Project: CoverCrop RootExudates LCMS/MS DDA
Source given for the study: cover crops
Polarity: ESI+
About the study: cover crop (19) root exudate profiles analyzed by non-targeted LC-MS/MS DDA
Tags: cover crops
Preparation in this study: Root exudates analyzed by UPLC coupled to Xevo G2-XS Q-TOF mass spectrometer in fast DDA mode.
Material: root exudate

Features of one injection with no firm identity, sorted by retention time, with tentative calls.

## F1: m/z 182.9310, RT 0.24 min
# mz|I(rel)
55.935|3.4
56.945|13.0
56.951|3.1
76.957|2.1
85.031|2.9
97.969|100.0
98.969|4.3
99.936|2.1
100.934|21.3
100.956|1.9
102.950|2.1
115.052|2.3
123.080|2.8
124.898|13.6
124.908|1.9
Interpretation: Reads as inorganic or metal-containing ion. Confidence 0.80.

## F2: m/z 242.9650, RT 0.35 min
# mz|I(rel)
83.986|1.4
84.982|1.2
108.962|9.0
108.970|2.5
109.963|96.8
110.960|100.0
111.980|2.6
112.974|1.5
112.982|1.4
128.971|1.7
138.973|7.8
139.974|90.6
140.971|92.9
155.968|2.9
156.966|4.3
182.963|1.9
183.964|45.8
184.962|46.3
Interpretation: Reads as inorganic or metal-containing ion. Confidence 0.80.

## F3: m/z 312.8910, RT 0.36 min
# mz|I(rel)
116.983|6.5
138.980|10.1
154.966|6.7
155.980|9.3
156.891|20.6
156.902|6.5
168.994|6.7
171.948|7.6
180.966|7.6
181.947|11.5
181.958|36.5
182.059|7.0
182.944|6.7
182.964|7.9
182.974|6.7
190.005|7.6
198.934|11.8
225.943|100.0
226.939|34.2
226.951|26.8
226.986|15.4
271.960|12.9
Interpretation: Reads as inorganic or metal-containing ion. Confidence 0.65.

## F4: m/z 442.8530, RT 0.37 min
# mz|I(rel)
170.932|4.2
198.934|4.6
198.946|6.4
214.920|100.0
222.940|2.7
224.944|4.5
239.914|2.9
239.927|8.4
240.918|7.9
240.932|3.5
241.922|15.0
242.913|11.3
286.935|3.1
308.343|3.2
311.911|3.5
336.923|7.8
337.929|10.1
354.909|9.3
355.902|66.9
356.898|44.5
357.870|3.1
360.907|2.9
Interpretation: Reads as inorganic or metal-containing ion. Confidence 0.80.

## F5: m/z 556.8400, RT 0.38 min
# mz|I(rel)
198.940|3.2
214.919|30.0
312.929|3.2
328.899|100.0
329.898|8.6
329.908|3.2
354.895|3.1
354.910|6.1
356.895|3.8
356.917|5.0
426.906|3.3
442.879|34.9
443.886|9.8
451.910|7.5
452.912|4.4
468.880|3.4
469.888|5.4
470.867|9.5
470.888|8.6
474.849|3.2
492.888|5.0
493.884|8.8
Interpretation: Reads as inorganic or metal-containing ion. Confidence 0.80.

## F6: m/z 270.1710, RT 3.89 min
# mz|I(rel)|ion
67.054|21.9|C5H7+
81.070|6.9|C6H9+ loss of C8H15NO4
94.067|4.1|
95.083|3.2|
108.083|5.5|
109.063|3.2|
109.102|100.0|C8H13+ loss of C6H11NO4
124.113|11.0|C8H14N+ loss of C6H10O4
125.097|12.6|C8H13O+ loss of C6H11NO3
135.077|6.0|
148.014|5.0|
152.108|27.8|C9H14NO+ loss of C5H10O3
153.093|17.8|
153.105|6.3|
153.115|4.4|
170.116|41.0|C9H16NO2+ loss of C5H8O2
188.106|3.6|
188.138|9.2|
189.075|3.3|
196.133|9.0|C11H18NO2+ loss of C3H6O2
198.043|5.5|
224.157|3.9|
Interpretation: Tentative composition C14H24NO4+. Confidence 0.57.

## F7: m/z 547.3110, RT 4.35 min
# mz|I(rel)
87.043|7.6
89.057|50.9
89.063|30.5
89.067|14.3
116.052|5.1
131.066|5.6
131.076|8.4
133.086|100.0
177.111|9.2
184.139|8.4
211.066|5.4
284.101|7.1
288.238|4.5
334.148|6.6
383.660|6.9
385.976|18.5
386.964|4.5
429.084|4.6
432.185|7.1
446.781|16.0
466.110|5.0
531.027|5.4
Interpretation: Tentative composition C27H47O11+. Much of the strong signal is not assigned to this ion.

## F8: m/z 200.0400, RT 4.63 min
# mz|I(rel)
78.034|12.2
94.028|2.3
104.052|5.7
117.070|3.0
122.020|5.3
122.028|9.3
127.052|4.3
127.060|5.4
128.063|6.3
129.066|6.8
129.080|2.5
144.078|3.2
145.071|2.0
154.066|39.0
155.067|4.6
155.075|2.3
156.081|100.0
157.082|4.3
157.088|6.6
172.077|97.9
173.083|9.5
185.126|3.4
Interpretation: Likely calcium adduct ion: CaC5H12N4S+. Confidence 0.50.

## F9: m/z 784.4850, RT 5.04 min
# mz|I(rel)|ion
89.057|12.4|
89.063|7.3|
131.071|7.8|C6H11O3+
133.088|100.0|C6H13O3+
134.091|5.3|
175.099|16.4|
177.111|31.0|C8H17O4+
177.119|14.2|
177.131|6.0|
221.135|10.8|
221.148|6.0|
265.166|7.4|C12H25O6+
265.178|6.9|C16H25O3+
309.191|5.6|C14H29O7+
353.214|8.1|
397.230|8.6|
397.244|5.6|C18H37O9+
441.264|5.0|
767.463|94.4|C34H71O18+ loss of NH3
768.465|27.5|
768.492|5.6|
784.492|83.5|C34H74NO18+ (precursor)
Interpretation: Ion C34H74NO18+, likely [M+NH4]+ of C34H70O18; structure open. Confidence 0.78.
Structure candidates for C34H70O18 [M+NH4]+, most likely first: HO-PEG17-OH, OCCOCCOCCOCCOCCOCCOCCOCCOCCOCCOCCOCCOCCOCCOCCOCCOCCO (0.30) | something else (0.70)

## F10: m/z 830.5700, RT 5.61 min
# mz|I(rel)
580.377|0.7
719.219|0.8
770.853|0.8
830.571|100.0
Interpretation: Tentative composition C48H81NO8P+.

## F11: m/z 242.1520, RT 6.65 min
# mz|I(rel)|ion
91.052|24.6|
114.040|20.3|
143.051|12.9|
152.072|15.6|
154.080|18.8|
155.085|23.8|C12H11+ loss of C4H9NO
157.084|15.0|
160.105|27.7|
171.080|12.1|C12H11O+ loss of C4H9N
171.106|93.4|
172.110|11.3|
184.111|31.7|C13H14N+ loss of C3H6O
185.120|100.0|
186.128|39.1|C13H16N+ loss of C3H4O
198.127|17.2|C14H16N+ loss of C2H4O
198.141|51.2|
199.136|37.1|
201.070|39.5|
209.118|39.1|
212.144|29.3|C15H18N+ loss of CH2O
224.135|44.2|
226.164|16.8|
Interpretation: Tentative composition C16H20NO+. Confidence 0.59.

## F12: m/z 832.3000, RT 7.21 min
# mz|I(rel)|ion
149.021|9.1|
149.030|8.9|
177.112|2.6|
193.053|2.9|
281.110|13.9|
282.118|2.2|
369.153|2.5|
473.146|100.0|
473.180|5.1|C25H29O9+
474.132|2.7|
474.159|12.1|
517.163|4.7|
555.286|2.5|
563.755|2.4|
601.198|3.4|
698.293|2.2|
709.211|28.7|
710.192|2.9|
710.221|5.7|
714.319|3.8|
719.742|2.5|
738.672|2.2|
Interpretation: Ion C40H50NO18+, likely [M+NH4]+ of C40H46O18; structure open. A better scan would help confirm this. Confidence 0.76.
Structure candidates for C40H46O18 [M+NH4]+, most likely first: O=C(OCCOCCO)c1ccc(C(=O)OCCOCCOC(=O)c2ccc(C(=O)OCCOCCOC(=O)c3ccc(C(=O)OCCOCCO)cc3)cc2)cc1 (0.27) | O=C(OCCOCCOCCO)c1ccc(C(=O)OCCOC(=O)c2ccc(C(=O)OCCOC(=O)c3ccc(C(=O)OCCOCCOCCO)cc3)cc2)cc1 (in silico) (0.03) | something else (0.70)

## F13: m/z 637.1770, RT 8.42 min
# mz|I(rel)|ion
149.024|36.0|C8H5O3+
150.033|3.3|
171.056|3.6|
189.053|4.4|C11H9O3+
207.066|100.0|C11H11O4+
208.064|3.7|
208.074|4.3|
265.104|19.8|C21H13+
265.118|13.5|
266.117|2.7|
355.079|10.8|C19H15O7+
371.159|2.8|
395.109|2.4|
395.129|4.4|C26H19O4+
413.119|10.7|
413.139|7.9|C26H21O5+
471.166|5.5|
561.130|2.8|
561.154|3.8|
572.345|3.7|
619.187|16.6|
620.195|7.2|
Interpretation: Tentative composition C29H33O16+. Confidence 0.55.

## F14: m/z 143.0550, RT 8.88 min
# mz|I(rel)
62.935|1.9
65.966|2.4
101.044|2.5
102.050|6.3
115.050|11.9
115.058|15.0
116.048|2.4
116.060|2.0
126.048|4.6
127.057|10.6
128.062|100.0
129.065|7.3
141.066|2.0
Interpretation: Tentative composition C4H7N4O2+. Much of the strong signal is not assigned to this ion.

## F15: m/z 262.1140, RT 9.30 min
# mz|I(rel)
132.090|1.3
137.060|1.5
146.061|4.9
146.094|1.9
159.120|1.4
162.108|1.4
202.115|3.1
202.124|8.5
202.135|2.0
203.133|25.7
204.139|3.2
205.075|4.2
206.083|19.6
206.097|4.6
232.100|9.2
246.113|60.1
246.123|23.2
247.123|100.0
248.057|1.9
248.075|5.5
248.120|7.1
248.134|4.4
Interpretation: Likely calcium adduct ion: CaC10H24NO2S+. Confidence 0.55.
